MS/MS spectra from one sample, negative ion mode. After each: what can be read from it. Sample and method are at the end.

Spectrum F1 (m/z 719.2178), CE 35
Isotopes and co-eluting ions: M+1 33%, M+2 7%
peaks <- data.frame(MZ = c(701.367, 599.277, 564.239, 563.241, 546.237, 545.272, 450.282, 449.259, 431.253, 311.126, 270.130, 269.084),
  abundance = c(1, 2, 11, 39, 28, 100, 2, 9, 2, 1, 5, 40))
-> Tentative composition C34H39O17-. A better scan would help confirm this. Much of the strong signal is not assigned to this ion. Retention 3119 s.

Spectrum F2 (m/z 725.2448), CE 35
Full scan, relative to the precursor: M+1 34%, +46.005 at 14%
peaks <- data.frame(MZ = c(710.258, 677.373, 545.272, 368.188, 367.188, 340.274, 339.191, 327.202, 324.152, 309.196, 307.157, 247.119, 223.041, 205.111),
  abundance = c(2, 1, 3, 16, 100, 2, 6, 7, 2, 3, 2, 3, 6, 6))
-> Formula candidates: C29H47N2O15P2- (93% of fragment height). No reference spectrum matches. Retention 3135 s.

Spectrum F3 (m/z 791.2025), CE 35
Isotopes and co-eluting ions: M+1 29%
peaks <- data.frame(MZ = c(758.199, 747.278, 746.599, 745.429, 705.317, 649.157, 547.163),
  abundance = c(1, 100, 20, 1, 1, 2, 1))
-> Tentative composition C36H39O20-. A better scan would help confirm this. Much of the strong signal is not assigned to this ion. Retention 3138 s.

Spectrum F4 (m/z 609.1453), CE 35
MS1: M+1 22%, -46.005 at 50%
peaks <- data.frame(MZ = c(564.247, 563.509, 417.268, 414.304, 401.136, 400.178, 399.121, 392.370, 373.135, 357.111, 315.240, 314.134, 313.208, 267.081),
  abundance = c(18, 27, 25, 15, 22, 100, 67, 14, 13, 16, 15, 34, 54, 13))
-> Composition C27H29O16-; not identified further. A better scan would help confirm this. Much of the strong signal is not assigned to this ion. Retention 3138 s.

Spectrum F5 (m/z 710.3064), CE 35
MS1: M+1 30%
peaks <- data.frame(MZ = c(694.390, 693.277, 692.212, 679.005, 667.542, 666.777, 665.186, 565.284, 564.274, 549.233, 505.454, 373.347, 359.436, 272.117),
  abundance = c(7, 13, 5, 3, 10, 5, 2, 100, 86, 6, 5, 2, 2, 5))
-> Formula candidates: C34H49ClN3O11- (59% of fragment height). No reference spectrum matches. Retention 3141 s.

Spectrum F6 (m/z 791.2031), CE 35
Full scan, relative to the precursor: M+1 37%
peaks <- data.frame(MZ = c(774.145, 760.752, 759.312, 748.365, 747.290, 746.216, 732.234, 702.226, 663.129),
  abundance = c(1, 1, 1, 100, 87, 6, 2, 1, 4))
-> Tentative composition C36H39O20-. A better scan would help confirm this. Much of the strong signal is not assigned to this ion. Retention 3142 s.

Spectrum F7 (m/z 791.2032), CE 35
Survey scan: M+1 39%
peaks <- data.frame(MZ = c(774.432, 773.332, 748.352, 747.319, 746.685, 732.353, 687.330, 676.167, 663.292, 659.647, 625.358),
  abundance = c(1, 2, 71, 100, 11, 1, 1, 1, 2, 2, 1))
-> Tentative composition C36H39O20-. A better scan would help confirm this. Much of the strong signal is not assigned to this ion. Retention 3144 s.

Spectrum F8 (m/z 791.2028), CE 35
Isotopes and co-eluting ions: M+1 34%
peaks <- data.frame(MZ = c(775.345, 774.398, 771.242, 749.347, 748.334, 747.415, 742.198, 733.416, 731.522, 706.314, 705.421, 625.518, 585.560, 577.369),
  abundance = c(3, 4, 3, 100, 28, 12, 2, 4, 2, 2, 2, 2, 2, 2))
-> Tentative composition C36H39O20-. A better scan would help confirm this. Much of the strong signal is not assigned to this ion. Retention 3150 s.

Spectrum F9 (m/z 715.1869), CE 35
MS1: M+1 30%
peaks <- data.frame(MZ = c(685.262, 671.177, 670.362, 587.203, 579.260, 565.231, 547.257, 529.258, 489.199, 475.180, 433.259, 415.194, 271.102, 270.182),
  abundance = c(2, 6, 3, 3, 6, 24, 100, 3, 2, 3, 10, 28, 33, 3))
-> Tentative composition C34H35O17-. A better scan would help confirm this. Much of the strong signal is not assigned to this ion. Retention 3152 s.

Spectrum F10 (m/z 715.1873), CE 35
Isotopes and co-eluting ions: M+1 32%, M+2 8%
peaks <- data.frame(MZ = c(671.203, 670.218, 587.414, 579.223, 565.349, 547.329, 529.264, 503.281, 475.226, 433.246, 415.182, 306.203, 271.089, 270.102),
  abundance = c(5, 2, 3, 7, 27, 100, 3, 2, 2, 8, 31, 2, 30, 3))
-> Tentative composition C34H35O17-. A better scan would help confirm this. Much of the strong signal is not assigned to this ion. Retention 3154 s.

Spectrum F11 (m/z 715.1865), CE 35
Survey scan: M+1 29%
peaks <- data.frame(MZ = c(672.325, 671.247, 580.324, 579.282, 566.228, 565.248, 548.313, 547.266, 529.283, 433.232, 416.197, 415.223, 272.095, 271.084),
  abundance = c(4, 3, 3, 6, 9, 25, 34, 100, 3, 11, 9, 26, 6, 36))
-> Tentative composition C34H35O17-. A better scan would help confirm this. Much of the strong signal is not assigned to this ion. Retention 3159 s.

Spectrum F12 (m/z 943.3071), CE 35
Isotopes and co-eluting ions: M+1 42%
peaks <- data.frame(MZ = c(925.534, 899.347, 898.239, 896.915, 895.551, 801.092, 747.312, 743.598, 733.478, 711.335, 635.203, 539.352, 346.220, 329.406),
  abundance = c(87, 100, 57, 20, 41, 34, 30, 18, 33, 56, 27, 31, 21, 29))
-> Tentative composition C42H55O24-. Much of the strong signal is not assigned to this ion. Retention 3171 s.

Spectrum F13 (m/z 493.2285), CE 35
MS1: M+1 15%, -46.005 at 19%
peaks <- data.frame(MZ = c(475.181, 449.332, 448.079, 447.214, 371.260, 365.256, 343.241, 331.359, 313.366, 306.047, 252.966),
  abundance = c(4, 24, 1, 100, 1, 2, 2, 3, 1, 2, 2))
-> Tentative composition C22H37O12-. A better scan would help confirm this. Much of the strong signal is not assigned to this ion. Retention 3173 s.

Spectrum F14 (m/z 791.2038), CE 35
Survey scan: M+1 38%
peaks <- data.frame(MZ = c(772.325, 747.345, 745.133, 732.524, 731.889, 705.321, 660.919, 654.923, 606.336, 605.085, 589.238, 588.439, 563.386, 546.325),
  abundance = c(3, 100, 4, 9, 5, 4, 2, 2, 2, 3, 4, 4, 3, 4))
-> Tentative composition C36H39O20-. Much of the strong signal is not assigned to this ion. Retention 3174 s.

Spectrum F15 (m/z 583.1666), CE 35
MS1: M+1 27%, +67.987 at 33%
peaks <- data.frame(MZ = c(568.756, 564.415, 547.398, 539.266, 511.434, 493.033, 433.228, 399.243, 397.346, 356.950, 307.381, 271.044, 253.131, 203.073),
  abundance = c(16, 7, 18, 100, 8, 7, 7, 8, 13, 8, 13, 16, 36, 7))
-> Tentative composition C26H31O15-. Much of the strong signal is not assigned to this ion. Retention 3181 s.

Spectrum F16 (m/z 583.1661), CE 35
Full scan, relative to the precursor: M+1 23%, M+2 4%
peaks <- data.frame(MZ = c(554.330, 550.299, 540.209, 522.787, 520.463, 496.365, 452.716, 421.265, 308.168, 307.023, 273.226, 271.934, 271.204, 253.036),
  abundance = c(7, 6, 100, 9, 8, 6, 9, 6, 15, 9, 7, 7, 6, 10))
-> Tentative composition C26H31O15-. A better scan would help confirm this. Much of the strong signal is not assigned to this ion. Retention 3186 s.

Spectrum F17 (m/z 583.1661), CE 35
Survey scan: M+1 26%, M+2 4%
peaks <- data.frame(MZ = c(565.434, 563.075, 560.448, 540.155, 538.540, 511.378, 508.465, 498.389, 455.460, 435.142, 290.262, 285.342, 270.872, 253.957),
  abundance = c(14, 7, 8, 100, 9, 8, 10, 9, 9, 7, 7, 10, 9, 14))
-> Tentative composition C26H31O15-. A better scan would help confirm this. Much of the strong signal is not assigned to this ion. Retention 3188 s.

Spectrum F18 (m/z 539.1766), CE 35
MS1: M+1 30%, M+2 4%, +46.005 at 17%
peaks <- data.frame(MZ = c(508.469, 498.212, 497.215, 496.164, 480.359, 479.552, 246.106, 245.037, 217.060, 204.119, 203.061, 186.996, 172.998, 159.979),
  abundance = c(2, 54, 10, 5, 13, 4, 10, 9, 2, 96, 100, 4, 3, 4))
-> Composition C25H31O13-; not identified further. A better scan would help confirm this. Much of the strong signal is not assigned to this ion. Retention 3198 s.

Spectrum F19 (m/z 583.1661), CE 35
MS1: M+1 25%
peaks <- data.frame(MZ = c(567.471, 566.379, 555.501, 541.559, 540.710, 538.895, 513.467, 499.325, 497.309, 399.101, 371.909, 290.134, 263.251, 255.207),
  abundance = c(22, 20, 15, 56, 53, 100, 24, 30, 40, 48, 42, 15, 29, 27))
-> Tentative composition C26H31O15-. Much of the strong signal is not assigned to this ion. Retention 3199 s.

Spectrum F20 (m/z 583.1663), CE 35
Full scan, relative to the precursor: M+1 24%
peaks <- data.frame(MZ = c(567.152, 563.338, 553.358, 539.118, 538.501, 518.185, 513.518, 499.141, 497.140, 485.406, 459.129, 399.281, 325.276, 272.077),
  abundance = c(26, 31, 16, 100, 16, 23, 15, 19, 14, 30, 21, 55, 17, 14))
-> Tentative composition C26H31O15-. A better scan would help confirm this. Much of the strong signal is not assigned to this ion. Retention 3205 s.

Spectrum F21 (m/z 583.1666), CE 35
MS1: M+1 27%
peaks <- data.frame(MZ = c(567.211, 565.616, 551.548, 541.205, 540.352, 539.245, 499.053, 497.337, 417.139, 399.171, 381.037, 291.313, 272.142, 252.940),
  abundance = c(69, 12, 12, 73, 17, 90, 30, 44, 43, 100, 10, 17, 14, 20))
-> Tentative composition C26H31O15-. Much of the strong signal is not assigned to this ion. Retention 3208 s.

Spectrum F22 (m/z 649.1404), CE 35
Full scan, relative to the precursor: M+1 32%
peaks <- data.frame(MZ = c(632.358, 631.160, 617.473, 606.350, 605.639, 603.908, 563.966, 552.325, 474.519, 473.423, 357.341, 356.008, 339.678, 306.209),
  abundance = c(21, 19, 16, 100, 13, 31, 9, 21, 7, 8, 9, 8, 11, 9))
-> Tentative composition C29H29O17-. Much of the strong signal is not assigned to this ion. Retention 3213 s.

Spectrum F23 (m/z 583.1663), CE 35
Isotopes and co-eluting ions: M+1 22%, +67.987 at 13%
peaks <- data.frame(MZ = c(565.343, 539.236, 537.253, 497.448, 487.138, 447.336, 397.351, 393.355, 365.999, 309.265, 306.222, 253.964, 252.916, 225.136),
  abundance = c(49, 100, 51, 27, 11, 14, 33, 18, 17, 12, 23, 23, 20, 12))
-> Tentative composition C26H31O15-. A better scan would help confirm this. Much of the strong signal is not assigned to this ion. Retention 3214 s.

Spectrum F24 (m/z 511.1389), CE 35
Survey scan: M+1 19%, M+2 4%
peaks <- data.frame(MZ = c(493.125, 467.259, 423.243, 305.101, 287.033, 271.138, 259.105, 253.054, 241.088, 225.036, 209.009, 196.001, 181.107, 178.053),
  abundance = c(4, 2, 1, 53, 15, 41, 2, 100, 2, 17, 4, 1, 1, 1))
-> Formula candidates: C22H27N2O10S- (80% of fragment height). Top candidate: [M-H]- of C22H28N2O10S. Assuming C22H27N2O10S-: fragment formulas: 305.101 C20H17OS-, 271.138 C14H23O3S-, 253.054 C12H13O4S-, 225.036 C5H9N2O8-. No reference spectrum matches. Retention 3218 s.

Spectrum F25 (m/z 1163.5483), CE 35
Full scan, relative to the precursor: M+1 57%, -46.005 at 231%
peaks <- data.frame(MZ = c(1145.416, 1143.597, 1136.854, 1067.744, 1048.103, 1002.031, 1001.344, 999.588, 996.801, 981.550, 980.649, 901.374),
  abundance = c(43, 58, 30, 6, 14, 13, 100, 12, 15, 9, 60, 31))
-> Tentative composition C55H87O26-. Much of the strong signal is not assigned to this ion. Retention 3222 s.

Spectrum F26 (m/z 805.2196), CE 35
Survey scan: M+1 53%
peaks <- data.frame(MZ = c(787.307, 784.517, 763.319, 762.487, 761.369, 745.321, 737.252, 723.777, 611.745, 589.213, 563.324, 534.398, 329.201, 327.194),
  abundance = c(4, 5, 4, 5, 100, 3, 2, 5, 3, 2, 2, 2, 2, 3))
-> Tentative composition C37H41O20-. A better scan would help confirm this. Much of the strong signal is not assigned to this ion. Retention 3234 s.

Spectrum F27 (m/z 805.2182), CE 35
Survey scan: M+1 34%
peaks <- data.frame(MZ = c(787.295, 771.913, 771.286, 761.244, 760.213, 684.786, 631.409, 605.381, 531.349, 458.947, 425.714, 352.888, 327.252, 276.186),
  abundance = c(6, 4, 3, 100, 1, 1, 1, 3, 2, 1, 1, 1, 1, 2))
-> Tentative composition C37H41O20-. A better scan would help confirm this. Much of the strong signal is not assigned to this ion. Retention 3235 s.

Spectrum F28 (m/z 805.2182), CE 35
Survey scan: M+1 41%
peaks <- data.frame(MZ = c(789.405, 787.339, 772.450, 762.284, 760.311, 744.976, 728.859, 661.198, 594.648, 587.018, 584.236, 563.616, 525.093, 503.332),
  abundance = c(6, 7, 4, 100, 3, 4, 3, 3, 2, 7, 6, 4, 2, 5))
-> Tentative composition C37H41O20-. A better scan would help confirm this. Much of the strong signal is not assigned to this ion. Retention 3238 s.

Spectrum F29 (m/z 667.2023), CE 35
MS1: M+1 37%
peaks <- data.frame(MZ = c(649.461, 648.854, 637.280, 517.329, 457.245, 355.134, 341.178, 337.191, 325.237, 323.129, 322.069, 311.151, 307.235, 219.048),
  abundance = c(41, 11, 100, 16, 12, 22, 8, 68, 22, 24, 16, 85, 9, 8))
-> Tentative composition C34H35O14-. A better scan would help confirm this. Much of the strong signal is not assigned to this ion. Retention 3263 s.

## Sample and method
Listed for the study as a whole: Petroselinum crispum, blank sample
MS platform: LTQ-FT (Thermo Fisher Scientific)
Run details: cultivar: Paramount; tissue: root; treatment: cultivation shelf grown; organism: Petroselinum crispum
Title: LC-MS analysis of parsley
